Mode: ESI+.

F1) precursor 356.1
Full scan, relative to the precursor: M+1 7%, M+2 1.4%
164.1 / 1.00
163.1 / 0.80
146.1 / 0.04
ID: Composition C16H19O9+; not identified further. What was isolated is the M+1 isotope of that ion. RT = 1074 s CE 35.

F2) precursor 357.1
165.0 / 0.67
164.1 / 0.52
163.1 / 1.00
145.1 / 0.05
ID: Ion formula probably C16H19O9+. What was isolated is the M+2 isotope of that ion. The spectrum may be mixed. RT = 1075 s CE 35.

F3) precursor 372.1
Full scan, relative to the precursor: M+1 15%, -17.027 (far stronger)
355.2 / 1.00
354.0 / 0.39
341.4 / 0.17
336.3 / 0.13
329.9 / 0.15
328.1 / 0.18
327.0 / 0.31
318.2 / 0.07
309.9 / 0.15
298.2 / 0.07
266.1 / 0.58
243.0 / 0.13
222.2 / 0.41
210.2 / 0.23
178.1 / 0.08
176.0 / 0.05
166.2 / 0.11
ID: Ion formula probably C16H22NO9+. This ion alone may not settle the call. RT = 1075 s CE 35.

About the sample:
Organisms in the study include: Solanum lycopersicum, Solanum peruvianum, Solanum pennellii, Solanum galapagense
Instrument: LTQ-FT (Thermo Fisher Scientific)
Sample: tissue: fruit; cultivar: LA1408; organism: Solanum galapagense
Study: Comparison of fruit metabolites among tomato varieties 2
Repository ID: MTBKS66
